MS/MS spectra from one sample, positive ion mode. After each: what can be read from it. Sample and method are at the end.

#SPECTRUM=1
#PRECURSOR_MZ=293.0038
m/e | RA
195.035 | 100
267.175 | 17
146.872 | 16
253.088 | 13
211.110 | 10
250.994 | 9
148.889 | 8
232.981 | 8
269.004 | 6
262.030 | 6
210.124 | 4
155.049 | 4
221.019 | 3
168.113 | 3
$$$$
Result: Tentative formulas, best first: C12H9N2O3S2+, score 0.08. Observed at 68 s.

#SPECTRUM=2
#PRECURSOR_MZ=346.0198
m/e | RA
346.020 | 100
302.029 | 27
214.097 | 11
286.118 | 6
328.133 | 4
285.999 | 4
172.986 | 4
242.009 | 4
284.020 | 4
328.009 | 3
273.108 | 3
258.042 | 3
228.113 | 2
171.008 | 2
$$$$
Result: Precursor loses H2O to 328.009, C2H4O2 to 285.999. Observed at 20 s.

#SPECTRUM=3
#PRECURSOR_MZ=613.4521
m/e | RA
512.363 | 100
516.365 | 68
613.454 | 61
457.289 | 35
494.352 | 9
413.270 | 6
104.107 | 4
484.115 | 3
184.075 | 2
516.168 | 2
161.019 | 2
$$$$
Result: Tentative formulas, best first: C32H61N4O7+, score 0.09. Observed at 124 s.

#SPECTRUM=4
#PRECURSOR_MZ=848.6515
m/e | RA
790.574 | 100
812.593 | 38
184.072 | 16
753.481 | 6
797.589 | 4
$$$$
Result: Tentative composition C50H91NO7P+. Observed at 387 s.
Peak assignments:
- 184.072: C5H15NO4P+
- 790.574: C46H81NO7P+ (loss of C4H10)

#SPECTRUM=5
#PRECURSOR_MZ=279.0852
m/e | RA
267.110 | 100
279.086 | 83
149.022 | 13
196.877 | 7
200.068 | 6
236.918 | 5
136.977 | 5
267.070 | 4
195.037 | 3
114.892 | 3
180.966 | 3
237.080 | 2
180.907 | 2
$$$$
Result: The ion is C10H16KN4O3+. This ion alone may not settle the call. Some main peaks are unassigned, so the spectrum may be mixed. Observed at 27 s.

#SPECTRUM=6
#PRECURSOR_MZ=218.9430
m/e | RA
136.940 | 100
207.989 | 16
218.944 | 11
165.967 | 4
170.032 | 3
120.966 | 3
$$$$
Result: Likely inorganic or metal-containing ion. Observed at 25 s.

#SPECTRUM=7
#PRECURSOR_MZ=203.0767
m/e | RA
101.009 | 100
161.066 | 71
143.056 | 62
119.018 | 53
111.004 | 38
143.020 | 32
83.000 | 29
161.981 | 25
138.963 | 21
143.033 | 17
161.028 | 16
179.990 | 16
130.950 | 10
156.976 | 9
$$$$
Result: Precursor loses C2H2O to 161.066, C2H4O2 to 143.056. Observed at 50 s.

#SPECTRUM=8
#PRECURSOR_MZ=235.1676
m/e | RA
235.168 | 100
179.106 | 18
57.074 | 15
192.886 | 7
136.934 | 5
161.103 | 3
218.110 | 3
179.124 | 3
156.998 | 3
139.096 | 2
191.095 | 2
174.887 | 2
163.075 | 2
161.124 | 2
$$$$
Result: The ion is C15H23O2+. This scan alone may not settle the call. Observed at 62 s.

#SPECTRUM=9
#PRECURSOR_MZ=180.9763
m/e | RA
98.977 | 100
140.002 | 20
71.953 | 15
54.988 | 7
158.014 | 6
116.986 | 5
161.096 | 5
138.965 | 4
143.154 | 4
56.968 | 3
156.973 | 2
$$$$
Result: Likely inorganic or metal-containing ion. Observed at 52 s.

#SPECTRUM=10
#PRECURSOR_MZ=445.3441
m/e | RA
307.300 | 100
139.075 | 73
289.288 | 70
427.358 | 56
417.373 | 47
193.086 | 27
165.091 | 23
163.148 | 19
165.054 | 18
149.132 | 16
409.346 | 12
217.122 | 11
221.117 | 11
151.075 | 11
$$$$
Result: Tentative formulas, best first: C25H50O4P+, score 0.73. Top candidate: [M+H]+ of C25H49O4P. Assuming C25H50O4P+: fragment formulas: 307.300 C21H39O+, 289.288 C21H37+, 163.148 C12H19+, 149.132 C11H17+. Observed at 301 s.

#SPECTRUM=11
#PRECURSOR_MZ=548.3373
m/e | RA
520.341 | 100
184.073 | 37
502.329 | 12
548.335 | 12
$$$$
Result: Tentative formulas, best first: C34H46NO5+, score 0.36. Observed at 83 s.

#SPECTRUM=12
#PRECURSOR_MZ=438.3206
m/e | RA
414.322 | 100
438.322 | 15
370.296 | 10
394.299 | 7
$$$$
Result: Tentative formulas, best first: C25H44NO5+, score 0.79. Observed at 51 s.

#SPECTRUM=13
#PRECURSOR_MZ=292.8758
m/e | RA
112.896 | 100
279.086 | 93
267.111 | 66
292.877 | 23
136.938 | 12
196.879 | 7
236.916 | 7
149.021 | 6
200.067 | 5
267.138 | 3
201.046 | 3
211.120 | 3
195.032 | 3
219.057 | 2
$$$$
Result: Likely salt cluster ion: C2H6O6ClPNaK2+. This scan alone may not settle the call. Observed at 28 s.

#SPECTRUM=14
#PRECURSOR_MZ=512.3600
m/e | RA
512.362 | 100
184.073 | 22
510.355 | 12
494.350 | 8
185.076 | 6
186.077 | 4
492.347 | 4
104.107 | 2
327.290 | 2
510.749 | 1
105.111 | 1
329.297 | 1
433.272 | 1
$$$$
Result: Precursor loses H2O to 494.350. Low-mass fragments fit 104.107 C5H14NO+. Observed at 124 s.

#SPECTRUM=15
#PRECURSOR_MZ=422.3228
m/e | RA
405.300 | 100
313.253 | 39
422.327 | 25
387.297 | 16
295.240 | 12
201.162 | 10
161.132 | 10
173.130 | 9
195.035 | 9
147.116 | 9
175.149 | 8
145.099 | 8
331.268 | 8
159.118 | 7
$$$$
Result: Likely formula C25H40O4 ([M+NH4]+, ion C25H44NO4+). Class: Glycerolipids. Observed at 140 s.
Peak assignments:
- 159.118: C12H15+
- 161.132: C12H17+
- 175.149: C13H19+
- 313.253: C22H33O+
- 405.300: C25H41O4+ (loss of NH3)
- 422.327: precursor

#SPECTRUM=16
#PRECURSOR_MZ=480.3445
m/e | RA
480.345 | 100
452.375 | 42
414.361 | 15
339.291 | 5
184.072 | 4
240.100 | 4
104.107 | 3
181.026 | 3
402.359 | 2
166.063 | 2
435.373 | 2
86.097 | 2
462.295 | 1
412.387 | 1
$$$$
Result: Tentative composition C24H51NO6P+. Observed at 119 s.

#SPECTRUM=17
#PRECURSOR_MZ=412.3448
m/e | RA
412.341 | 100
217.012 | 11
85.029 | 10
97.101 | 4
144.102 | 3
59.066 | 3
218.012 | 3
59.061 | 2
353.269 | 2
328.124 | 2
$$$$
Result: Low-mass fragments fit 97.101 C7H13+, 85.029 C4H5O2+, 59.061 C2H7N2+. Observed at 82 s.

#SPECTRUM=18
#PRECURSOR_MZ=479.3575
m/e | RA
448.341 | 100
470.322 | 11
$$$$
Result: Tentative formulas, best first: C25H51O8+, score 0.33. Observed at 73 s.

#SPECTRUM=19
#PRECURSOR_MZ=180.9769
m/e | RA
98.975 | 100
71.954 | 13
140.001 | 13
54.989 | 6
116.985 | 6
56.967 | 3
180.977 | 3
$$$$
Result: Likely inorganic or metal-containing ion. Observed at 143 s.

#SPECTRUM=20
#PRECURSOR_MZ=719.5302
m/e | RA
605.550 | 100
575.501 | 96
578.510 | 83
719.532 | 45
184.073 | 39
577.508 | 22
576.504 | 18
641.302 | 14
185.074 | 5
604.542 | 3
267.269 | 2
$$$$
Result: Tentative formulas, best first: C38H76N2O8P+, score 0.16. Observed at 385 s.

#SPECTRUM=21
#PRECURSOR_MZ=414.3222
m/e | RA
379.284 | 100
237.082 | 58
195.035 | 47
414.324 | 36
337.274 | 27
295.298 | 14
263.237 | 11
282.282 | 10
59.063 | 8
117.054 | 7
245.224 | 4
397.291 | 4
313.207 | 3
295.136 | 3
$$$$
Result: Precursor loses C5H8O4 to 282.282. Low-mass fragments fit 117.054 C5H9O3+. Observed at 164 s.

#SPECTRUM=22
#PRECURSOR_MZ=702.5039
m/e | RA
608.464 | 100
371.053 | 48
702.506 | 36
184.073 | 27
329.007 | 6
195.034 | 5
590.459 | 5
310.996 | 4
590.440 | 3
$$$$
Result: Tentative composition C38H73NO8P+. Observed at 310 s.
Peak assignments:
- 184.073: C5H15NO4P+
- 608.464: C32H67NO7P+ (loss of C6H6O)
- 702.506: precursor

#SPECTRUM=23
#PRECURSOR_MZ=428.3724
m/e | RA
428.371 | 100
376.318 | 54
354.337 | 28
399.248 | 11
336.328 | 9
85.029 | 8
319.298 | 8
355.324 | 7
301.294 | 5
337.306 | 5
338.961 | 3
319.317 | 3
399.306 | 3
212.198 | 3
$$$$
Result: Tentative composition C25H50NO4+. Observed at 159 s.

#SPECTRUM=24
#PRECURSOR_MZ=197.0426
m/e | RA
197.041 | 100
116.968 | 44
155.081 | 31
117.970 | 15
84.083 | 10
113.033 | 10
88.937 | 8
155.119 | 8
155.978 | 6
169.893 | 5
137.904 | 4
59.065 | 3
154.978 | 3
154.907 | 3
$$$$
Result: Likely inorganic or metal-containing ion. Observed at 289 s.

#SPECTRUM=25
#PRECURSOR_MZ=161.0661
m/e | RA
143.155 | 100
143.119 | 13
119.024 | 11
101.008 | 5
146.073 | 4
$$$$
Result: No annotation. Observed at 52 s.

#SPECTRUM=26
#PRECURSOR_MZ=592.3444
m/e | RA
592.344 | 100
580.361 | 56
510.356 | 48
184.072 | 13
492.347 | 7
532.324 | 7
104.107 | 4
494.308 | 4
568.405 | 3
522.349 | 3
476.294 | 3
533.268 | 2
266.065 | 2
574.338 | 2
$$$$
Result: Precursor loses C2H4O2 to 532.324. Low-mass fragments fit 104.107 C5H14NO+. Observed at 122 s.

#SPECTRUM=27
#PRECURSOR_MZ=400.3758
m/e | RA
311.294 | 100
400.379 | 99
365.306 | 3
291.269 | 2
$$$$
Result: Tentative composition C24H50NO3+. This scan alone may not settle the call. Observed at 183 s.
Peak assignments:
- 311.294: C20H39O2+ (loss of C4H11NO)
- 400.379: precursor

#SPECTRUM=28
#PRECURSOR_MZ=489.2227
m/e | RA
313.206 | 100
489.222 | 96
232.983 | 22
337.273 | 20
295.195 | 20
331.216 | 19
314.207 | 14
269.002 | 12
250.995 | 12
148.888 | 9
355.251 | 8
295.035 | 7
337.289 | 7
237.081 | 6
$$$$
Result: Tentative formulas, best first: C26H37N2O3S2+, score 0.12. Observed at 138 s.

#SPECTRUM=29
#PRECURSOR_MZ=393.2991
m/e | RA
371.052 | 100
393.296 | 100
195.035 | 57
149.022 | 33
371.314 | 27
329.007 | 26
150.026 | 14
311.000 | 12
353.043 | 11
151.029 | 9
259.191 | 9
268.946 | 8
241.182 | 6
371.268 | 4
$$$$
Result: Tentative composition C22H42NaO4+. This ion alone may not settle the call. Some main peaks are unassigned, so the spectrum may be mixed. Observed at 253 s.

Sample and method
Sample origin: Rattus norvegicus
Preparation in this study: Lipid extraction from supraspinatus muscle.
Sample: setting: right shoulder; time: 0 days after surgery; material: supraspinatus muscle; health: rotator cuff tear
Study: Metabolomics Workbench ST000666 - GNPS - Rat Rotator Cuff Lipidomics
